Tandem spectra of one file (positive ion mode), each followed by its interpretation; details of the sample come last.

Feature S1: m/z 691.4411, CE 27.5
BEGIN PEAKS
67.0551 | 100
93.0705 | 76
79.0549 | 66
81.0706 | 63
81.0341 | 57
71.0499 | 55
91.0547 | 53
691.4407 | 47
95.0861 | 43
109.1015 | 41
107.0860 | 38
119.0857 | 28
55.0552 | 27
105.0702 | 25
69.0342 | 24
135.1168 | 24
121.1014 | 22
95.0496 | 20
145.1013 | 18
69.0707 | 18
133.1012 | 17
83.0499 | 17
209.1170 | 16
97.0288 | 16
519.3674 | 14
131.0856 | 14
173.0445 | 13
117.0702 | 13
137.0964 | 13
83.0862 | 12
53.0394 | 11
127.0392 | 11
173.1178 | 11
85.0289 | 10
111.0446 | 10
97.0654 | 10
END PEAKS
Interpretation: Tentative composition C39H63O10+.
Peaks: 53.0394 C4H5+ | 55.0552 C4H7+ | 67.0551 C5H7+ | 69.0342 C4H5O+ | 69.0707 C5H9+ | 71.0499 C4H7O+ | 79.0549 C6H7+ | 81.0341 C5H5O+ | 81.0706 C6H9+ | 83.0499 C5H7O+ | 83.0862 C6H11+ | 85.0289 C4H5O2+ | 91.0547 C7H7+ | 93.0705 C7H9+ | 95.0496 C6H7O+ | 95.0861 C7H11+ | 97.0288 C5H5O2+ | 97.0654 C6H9O+ | 105.0702 C8H9+ | 107.0860 C8H11+ | 109.1015 C8H13+ | 111.0446 C6H7O2+ | 117.0702 C9H9+ | 119.0857 C9H11+ | 121.1014 C9H13+ | 127.0392 C6H7O3+ | 131.0856 C10H11+ | 133.1012 C10H13+ | 135.1168 C10H15+ | 137.0964 C9H13O+ | 145.1013 C11H13+ | 173.0445 C7H9O5+ | 173.1178 C9H17O3+ | 209.1170 C12H17O3+ | 519.3674 C31H51O6+ | 691.4407 precursor

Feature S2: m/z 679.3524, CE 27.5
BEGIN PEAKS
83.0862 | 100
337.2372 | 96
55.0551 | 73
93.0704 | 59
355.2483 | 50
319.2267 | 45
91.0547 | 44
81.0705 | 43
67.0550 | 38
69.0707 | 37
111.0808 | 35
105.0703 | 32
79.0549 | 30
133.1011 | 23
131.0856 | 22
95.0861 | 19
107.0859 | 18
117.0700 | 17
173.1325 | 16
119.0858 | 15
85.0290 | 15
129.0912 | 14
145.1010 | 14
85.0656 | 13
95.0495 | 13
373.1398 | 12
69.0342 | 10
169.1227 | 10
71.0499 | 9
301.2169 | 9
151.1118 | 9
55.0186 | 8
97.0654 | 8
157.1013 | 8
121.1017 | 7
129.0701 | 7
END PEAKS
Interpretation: Neutral losses: C12H20O10 to 355.2483. Fragments with one fitting formula: 173.1325 C13H17+, 169.1227 C10H17O2+, 157.1013 C12H13+, 151.1118 C10H15O+, 145.1010 C11H13+, 133.1011 C10H13+, 131.0856 C10H11+, 129.0912 C7H13O2+, 129.0701 C10H9+, 121.1017 C9H13+, 119.0858 C9H11+, 117.0700 C9H9+, 111.0808 C7H11O+, 107.0859 C8H11+, 105.0703 C8H9+, 97.0654 C6H9O+, 95.0861 C7H11+, 95.0495 C6H7O+, 93.0704 C7H9+, 91.0547 C7H7+, 85.0290 C4H5O2+. Possible markers: 91.0547 (benzyl or tropylium).

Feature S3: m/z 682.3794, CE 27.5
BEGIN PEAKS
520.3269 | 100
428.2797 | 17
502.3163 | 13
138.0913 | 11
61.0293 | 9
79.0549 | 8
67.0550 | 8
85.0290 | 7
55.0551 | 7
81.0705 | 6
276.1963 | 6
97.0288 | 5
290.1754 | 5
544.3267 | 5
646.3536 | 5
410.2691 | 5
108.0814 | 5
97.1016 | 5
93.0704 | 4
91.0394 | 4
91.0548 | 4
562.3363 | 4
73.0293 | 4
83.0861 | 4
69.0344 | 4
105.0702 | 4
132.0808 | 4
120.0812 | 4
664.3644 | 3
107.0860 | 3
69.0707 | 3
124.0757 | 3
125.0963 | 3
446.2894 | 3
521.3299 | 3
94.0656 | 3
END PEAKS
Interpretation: Tentative composition C35H56NO12+.
Peaks: 55.0551 C4H7+ | 61.0293 C2H5O2+ | 67.0550 C5H7+ | 79.0549 C6H7+ | 81.0705 C6H9+ | 85.0290 C4H5O2+ | 91.0394 C3H7O3+ | 91.0548 C7H7+ | 93.0704 C7H9+ | 97.0288 C5H5O2+ | 97.1016 C7H13+ | 108.0814 C7H10N+ | 138.0913 C8H12NO+ | 276.1963 C17H26NO2+ | 290.1754 C17H24NO3+ | 410.2691 C26H36NO3+ | 428.2797 C26H38NO4+ | 502.3163 C29H44NO6+ | 520.3269 C29H46NO7+ | 544.3267 C31H46NO7+ | 562.3363 C31H48NO8+

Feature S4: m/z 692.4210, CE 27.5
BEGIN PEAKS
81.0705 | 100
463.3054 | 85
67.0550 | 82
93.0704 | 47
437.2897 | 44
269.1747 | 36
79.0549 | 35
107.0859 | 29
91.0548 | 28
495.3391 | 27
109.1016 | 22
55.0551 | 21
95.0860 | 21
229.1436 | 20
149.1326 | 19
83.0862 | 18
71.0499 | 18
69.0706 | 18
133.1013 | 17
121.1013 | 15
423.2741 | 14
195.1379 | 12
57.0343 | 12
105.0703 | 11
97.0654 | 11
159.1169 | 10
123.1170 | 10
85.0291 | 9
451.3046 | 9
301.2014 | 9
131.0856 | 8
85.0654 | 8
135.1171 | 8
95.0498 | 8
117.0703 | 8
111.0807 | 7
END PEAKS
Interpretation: Tentative composition C34H62NO13+.
Peaks: 55.0551 C4H7+ | 57.0343 C3H5O+ | 67.0550 C5H7+ | 69.0706 C5H9+ | 71.0499 C4H7O+ | 79.0549 C6H7+ | 81.0705 C6H9+ | 83.0862 C6H11+ | 85.0291 C4H5O2+ | 85.0654 C5H9O+ | 91.0548 C7H7+ | 93.0704 C7H9+ | 95.0498 C6H7O+ | 95.0860 C7H11+ | 97.0654 C6H9O+ | 105.0703 C8H9+ | 107.0859 C8H11+ | 109.1016 C8H13+ | 111.0807 C7H11O+ | 117.0703 C9H9+ | 121.1013 C9H13+ | 123.1170 C9H15+ | 131.0856 C10H11+ | 133.1013 C10H13+ | 135.1171 C10H15+ | 149.1326 C11H17+ | 159.1169 C12H15+ | 195.1379 C12H19O2+ | 229.1436 C12H21O4+ | 269.1747 C15H25O4+ | 301.2014 C16H29O5+ | 423.2741 C24H39O6+ | 437.2897 C25H41O6+ | 451.3046 C26H43O6+

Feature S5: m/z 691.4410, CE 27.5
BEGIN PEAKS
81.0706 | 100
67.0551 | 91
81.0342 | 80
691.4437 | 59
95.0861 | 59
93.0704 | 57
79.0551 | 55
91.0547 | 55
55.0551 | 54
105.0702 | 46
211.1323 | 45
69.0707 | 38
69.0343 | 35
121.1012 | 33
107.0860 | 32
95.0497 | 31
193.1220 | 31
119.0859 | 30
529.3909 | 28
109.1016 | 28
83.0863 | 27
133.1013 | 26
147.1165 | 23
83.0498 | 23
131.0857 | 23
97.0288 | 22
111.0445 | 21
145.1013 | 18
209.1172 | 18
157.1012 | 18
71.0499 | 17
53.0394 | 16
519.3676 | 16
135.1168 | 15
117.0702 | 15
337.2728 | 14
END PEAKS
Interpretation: Tentative composition C39H63O10+.
Peaks: 53.0394 C4H5+ | 55.0551 C4H7+ | 67.0551 C5H7+ | 69.0343 C4H5O+ | 69.0707 C5H9+ | 71.0499 C4H7O+ | 79.0551 C6H7+ | 81.0342 C5H5O+ | 81.0706 C6H9+ | 83.0498 C5H7O+ | 83.0863 C6H11+ | 91.0547 C7H7+ | 93.0704 C7H9+ | 95.0497 C6H7O+ | 95.0861 C7H11+ | 97.0288 C5H5O2+ | 105.0702 C8H9+ | 107.0860 C8H11+ | 109.1016 C8H13+ | 111.0445 C6H7O2+ | 117.0702 C9H9+ | 119.0859 C9H11+ | 121.1012 C9H13+ | 131.0857 C10H11+ | 133.1013 C10H13+ | 135.1168 C10H15+ | 145.1013 C11H13+ | 147.1165 C11H15+ | 157.1012 C12H13+ | 193.1220 C12H17O2+ | 209.1172 C12H17O3+ | 211.1323 C12H19O3+ | 519.3676 C31H51O6+ | 529.3909 C33H53O5+ | 691.4437 precursor

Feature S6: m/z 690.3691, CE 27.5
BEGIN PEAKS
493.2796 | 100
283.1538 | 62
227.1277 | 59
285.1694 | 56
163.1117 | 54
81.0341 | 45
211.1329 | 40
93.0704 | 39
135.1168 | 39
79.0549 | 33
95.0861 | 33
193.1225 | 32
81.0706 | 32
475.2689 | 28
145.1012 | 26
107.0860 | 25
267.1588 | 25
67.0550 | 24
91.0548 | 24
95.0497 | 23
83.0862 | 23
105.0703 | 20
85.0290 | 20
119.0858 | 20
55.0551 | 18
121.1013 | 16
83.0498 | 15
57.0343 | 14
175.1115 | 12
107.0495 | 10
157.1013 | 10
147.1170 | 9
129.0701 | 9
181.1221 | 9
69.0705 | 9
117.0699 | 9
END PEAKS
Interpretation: Tentatively the lipid MGDG 24:5;O4 (C33H52O14, [M+NH4]+).
Peaks: 55.0551 C4H7+ | 57.0343 C3H5O+ | 67.0550 C5H7+ | 69.0705 C5H9+ | 79.0549 C6H7+ | 81.0341 C5H5O+ | 81.0706 C6H9+ | 83.0498 C5H7O+ | 83.0862 C6H11+ | 85.0290 C4H5O2+ | 91.0548 C7H7+ | 93.0704 C7H9+ | 95.0497 C6H7O+ | 95.0861 C7H11+ | 105.0703 C8H9+ | 107.0495 C7H7O+ | 107.0860 C8H11+ | 117.0699 C9H9+ | 119.0858 C9H11+ | 121.1013 C9H13+ | 129.0701 C10H9+ | 135.1168 C10H15+ | 145.1012 C11H13+ | 147.1170 C11H15+ | 157.1013 C12H13+ | 163.1117 C11H15O+ | 175.1115 C12H15O+ | 181.1221 C11H17O2+ | 193.1225 C12H17O2+ | 211.1329 C12H19O3+ | 227.1277 C12H19O4+ | 267.1588 C15H23O4+ | 283.1538 C15H23O5+ | 285.1694 C15H25O5+ | 493.2796 C27H41O8+

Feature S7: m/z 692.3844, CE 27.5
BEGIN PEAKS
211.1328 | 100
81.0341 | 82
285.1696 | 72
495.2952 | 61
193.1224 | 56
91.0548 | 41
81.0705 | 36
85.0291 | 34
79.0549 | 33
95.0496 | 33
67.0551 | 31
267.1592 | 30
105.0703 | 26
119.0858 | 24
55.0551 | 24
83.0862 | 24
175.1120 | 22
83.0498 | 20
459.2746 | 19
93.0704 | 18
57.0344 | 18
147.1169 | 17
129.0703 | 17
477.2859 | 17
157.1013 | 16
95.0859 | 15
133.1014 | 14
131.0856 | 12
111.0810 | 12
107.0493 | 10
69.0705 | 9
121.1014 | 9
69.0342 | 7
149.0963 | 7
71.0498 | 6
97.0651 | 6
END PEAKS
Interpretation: Tentatively the lipid MGDG 24:4;O4 (C33H54O14, [M+NH4]+).
Peaks: 55.0551 C4H7+ | 57.0344 C3H5O+ | 67.0551 C5H7+ | 69.0342 C4H5O+ | 69.0705 C5H9+ | 71.0498 C4H7O+ | 79.0549 C6H7+ | 81.0341 C5H5O+ | 81.0705 C6H9+ | 83.0498 C5H7O+ | 83.0862 C6H11+ | 85.0291 C4H5O2+ | 91.0548 C7H7+ | 93.0704 C7H9+ | 95.0496 C6H7O+ | 95.0859 C7H11+ | 97.0651 C6H9O+ | 105.0703 C8H9+ | 107.0493 C7H7O+ | 111.0810 C7H11O+ | 119.0858 C9H11+ | 121.1014 C9H13+ | 129.0703 C10H9+ | 131.0856 C10H11+ | 133.1014 C10H13+ | 147.1169 C11H15+ | 149.0963 C10H13O+ | 157.1013 C12H13+ | 175.1120 C12H15O+ | 193.1224 C12H17O2+ | 211.1328 C12H19O3+ | 267.1592 C15H23O4+ | 285.1696 C15H25O5+ | 495.2952 C27H43O8+

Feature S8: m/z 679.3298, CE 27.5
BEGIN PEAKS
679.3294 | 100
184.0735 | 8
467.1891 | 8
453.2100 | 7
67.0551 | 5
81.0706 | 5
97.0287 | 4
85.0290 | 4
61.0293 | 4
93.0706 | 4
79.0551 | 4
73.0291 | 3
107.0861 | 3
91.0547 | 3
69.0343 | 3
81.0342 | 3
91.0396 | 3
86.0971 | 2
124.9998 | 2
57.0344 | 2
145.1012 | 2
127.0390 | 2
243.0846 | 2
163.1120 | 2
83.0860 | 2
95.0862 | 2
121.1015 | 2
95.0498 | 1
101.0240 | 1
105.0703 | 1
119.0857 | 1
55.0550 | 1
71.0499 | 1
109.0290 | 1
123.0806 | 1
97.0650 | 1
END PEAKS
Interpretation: Fragments with one fitting formula: 163.1120 C11H15O+, 145.1012 C11H13+, 127.0390 C6H7O3+, 123.0806 C8H11O+, 121.1015 C9H13+, 119.0857 C9H11+, 109.0290 C6H5O2+, 107.0861 C8H11+, 105.0703 C8H9+, 97.0650 C6H9O+, 97.0287 C5H5O2+, 91.0547 C7H7+, 85.0290 C4H5O2+, 83.0860 C6H11+. Possible markers: 91.0547 (benzyl or tropylium).

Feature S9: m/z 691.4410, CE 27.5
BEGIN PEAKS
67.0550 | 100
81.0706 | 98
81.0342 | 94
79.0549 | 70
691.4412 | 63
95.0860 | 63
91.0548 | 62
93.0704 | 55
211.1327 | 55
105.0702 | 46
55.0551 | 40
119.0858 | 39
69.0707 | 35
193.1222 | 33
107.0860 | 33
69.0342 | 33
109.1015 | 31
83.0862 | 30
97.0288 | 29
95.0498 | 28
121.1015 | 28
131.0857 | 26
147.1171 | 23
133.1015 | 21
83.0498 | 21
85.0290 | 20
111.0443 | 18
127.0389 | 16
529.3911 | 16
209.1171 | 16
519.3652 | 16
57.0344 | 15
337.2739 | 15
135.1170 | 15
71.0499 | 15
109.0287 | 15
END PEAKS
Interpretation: Tentative composition C39H63O10+.
Peaks: 55.0551 C4H7+ | 57.0344 C3H5O+ | 67.0550 C5H7+ | 69.0342 C4H5O+ | 69.0707 C5H9+ | 71.0499 C4H7O+ | 79.0549 C6H7+ | 81.0342 C5H5O+ | 81.0706 C6H9+ | 83.0498 C5H7O+ | 83.0862 C6H11+ | 85.0290 C4H5O2+ | 91.0548 C7H7+ | 93.0704 C7H9+ | 95.0498 C6H7O+ | 95.0860 C7H11+ | 97.0288 C5H5O2+ | 105.0702 C8H9+ | 107.0860 C8H11+ | 109.0287 C6H5O2+ | 109.1015 C8H13+ | 111.0443 C6H7O2+ | 119.0858 C9H11+ | 121.1015 C9H13+ | 127.0389 C6H7O3+ | 131.0857 C10H11+ | 133.1015 C10H13+ | 135.1170 C10H15+ | 147.1171 C11H15+ | 193.1222 C12H17O2+ | 209.1171 C12H17O3+ | 211.1327 C12H19O3+ | 337.2739 C21H37O3+ | 691.4412 precursor

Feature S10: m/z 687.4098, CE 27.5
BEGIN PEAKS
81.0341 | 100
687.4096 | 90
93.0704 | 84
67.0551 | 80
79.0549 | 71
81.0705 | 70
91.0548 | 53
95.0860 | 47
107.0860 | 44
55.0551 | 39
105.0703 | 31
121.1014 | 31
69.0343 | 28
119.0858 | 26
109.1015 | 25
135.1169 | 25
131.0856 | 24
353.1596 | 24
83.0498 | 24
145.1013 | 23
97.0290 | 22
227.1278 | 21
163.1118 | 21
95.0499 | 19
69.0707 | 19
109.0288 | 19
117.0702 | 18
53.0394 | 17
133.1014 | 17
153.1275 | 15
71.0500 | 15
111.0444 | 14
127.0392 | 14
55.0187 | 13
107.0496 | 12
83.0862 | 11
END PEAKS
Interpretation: Fragments with one fitting formula: 163.1118 C11H15O+, 153.1275 C10H17O+, 145.1013 C11H13+, 135.1169 C10H15+, 133.1014 C10H13+, 131.0856 C10H11+, 127.0392 C6H7O3+, 121.1014 C9H13+, 119.0858 C9H11+, 117.0702 C9H9+, 111.0444 C6H7O2+, 109.1015 C8H13+, 109.0288 C6H5O2+, 107.0860 C8H11+, 107.0496 C7H7O+, 105.0703 C8H9+, 97.0290 C5H5O2+, 95.0860 C7H11+, 93.0704 C7H9+, 91.0548 C7H7+. Possible markers: 91.0548 (benzyl or tropylium).

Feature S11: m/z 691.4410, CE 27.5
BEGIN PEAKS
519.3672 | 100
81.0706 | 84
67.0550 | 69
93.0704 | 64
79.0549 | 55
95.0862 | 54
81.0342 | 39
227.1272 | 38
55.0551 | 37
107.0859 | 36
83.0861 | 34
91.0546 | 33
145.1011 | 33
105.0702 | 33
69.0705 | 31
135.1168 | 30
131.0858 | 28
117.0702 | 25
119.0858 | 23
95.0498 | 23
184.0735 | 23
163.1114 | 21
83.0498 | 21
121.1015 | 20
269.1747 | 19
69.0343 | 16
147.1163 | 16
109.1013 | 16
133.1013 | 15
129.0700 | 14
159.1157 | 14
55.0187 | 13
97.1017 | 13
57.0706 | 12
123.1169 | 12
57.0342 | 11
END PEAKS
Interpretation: Tentative composition C39H63O10+.
Peaks: 55.0187 C3H3O+ | 55.0551 C4H7+ | 57.0342 C3H5O+ | 57.0706 C4H9+ | 67.0550 C5H7+ | 69.0343 C4H5O+ | 69.0705 C5H9+ | 79.0549 C6H7+ | 81.0342 C5H5O+ | 81.0706 C6H9+ | 83.0498 C5H7O+ | 83.0861 C6H11+ | 91.0546 C7H7+ | 93.0704 C7H9+ | 95.0498 C6H7O+ | 95.0862 C7H11+ | 97.1017 C7H13+ | 105.0702 C8H9+ | 107.0859 C8H11+ | 109.1013 C8H13+ | 117.0702 C9H9+ | 119.0858 C9H11+ | 121.1015 C9H13+ | 123.1169 C9H15+ | 129.0700 C10H9+ | 131.0858 C10H11+ | 133.1013 C10H13+ | 135.1168 C10H15+ | 145.1011 C11H13+ | 147.1163 C11H15+ | 163.1114 C11H15O+ | 184.0735 C9H12O4+• | 227.1272 C12H19O4+ | 269.1747 C15H25O4+ | 519.3672 C31H51O6+

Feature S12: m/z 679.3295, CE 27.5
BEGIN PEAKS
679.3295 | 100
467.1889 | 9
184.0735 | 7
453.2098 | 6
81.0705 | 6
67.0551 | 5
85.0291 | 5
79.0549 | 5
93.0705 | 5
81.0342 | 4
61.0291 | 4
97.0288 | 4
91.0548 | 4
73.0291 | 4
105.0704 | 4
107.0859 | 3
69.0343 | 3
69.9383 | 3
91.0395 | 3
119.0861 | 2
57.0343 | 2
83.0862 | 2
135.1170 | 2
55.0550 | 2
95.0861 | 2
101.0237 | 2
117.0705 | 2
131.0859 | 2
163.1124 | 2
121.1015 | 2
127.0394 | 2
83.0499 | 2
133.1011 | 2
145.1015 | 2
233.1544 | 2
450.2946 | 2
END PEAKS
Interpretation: Fragments with one fitting formula: 163.1124 C11H15O+, 145.1015 C11H13+, 135.1170 C10H15+, 133.1011 C10H13+, 131.0859 C10H11+, 127.0394 C6H7O3+, 121.1015 C9H13+, 119.0861 C9H11+, 117.0705 C9H9+, 107.0859 C8H11+, 105.0704 C8H9+, 101.0237 C4H5O3+, 97.0288 C5H5O2+, 91.0548 C7H7+, 91.0395 C3H7O3+. Possible markers: 91.0548 (benzyl or tropylium).

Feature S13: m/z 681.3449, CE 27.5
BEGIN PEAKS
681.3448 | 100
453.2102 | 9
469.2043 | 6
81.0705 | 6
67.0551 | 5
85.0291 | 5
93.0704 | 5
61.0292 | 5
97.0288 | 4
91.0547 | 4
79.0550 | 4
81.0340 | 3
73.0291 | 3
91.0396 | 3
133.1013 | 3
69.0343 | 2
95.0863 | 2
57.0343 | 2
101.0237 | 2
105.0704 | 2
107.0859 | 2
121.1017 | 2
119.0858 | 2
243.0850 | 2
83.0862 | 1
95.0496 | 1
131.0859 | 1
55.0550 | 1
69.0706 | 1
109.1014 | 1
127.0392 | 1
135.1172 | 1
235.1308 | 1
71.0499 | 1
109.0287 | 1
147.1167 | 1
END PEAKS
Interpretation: Likely formula C33H54O13 ([M+Na]+, ion C33H54NaO13+).
Peaks: 55.0550 C4H7+ | 57.0343 C3H5O+ | 61.0292 C2H5O2+ | 67.0551 C5H7+ | 69.0343 C4H5O+ | 69.0706 C5H9+ | 71.0499 C4H7O+ | 73.0291 C3H5O2+ | 79.0550 C6H7+ | 81.0340 C5H5O+ | 81.0705 C6H9+ | 83.0862 C6H11+ | 85.0291 C4H5O2+ | 91.0396 C3H7O3+ | 91.0547 C7H7+ | 93.0704 C7H9+ | 95.0496 C6H7O+ | 95.0863 C7H11+ | 97.0288 C5H5O2+ | 101.0237 C4H5O3+ | 105.0704 C8H9+ | 107.0859 C8H11+ | 109.0287 C6H5O2+ | 109.1014 C8H13+ | 119.0858 C9H11+ | 121.1017 C9H13+ | 127.0392 C6H7O3+ | 131.0859 C10H11+ | 133.1013 C10H13+ | 135.1172 C10H15+ | 147.1167 C11H15+ | 235.1308 C12H20NaO3+ | 243.0850 C9H16NaO6+ | 453.2102 C21H34NaO9+ | 469.2043 C21H34NaO10+ | 681.3448 precursor

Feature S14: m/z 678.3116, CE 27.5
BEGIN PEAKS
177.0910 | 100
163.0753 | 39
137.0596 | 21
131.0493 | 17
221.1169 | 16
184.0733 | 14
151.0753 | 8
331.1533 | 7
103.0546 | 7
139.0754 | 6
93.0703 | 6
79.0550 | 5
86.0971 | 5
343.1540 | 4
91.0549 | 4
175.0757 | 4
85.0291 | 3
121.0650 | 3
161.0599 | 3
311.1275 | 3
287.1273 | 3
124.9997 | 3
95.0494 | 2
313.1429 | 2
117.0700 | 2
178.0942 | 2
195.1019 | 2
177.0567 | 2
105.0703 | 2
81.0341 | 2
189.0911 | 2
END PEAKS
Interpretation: Tentative composition C34H48NO13+.
Peaks: 79.0550 C6H7+ | 86.0971 C5H12N+ | 93.0703 C7H9+ | 103.0546 C8H7+ | 131.0493 C9H7O+ | 137.0596 C8H9O2+ | 139.0754 C8H11O2+ | 151.0753 C9H11O2+ | 163.0753 C10H11O2+ | 177.0910 C11H13O2+ | 184.0733 C9H12O4+• | 221.1169 C13H17O3+ | 331.1533 C19H23O5+ | 343.1540 C20H23O5+

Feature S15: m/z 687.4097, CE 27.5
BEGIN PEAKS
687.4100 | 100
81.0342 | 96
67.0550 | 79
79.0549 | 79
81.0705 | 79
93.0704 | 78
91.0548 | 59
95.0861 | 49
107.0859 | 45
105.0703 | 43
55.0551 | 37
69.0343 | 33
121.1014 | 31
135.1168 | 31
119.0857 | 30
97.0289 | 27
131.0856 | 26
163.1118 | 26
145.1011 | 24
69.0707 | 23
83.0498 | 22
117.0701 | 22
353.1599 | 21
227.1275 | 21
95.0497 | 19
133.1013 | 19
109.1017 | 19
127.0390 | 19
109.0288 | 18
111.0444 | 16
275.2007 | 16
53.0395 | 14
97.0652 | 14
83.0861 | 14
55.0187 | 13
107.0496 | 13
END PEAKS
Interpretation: Fragments with one fitting formula: 163.1118 C11H15O+, 145.1011 C11H13+, 135.1168 C10H15+, 133.1013 C10H13+, 131.0856 C10H11+, 127.0390 C6H7O3+, 121.1014 C9H13+, 119.0857 C9H11+, 117.0701 C9H9+, 111.0444 C6H7O2+, 109.1017 C8H13+, 109.0288 C6H5O2+, 107.0859 C8H11+, 107.0496 C7H7O+, 105.0703 C8H9+, 97.0652 C6H9O+, 97.0289 C5H5O2+, 95.0861 C7H11+, 95.0497 C6H7O+, 93.0704 C7H9+, 91.0548 C7H7+. Possible markers: 91.0548 (benzyl or tropylium).

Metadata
Species named by the depositors: Triadica sebifera
Instrument: Q Exactive
Data set: Reference metabolome of Triadica sebifera, several tissues, redundant spectra removed
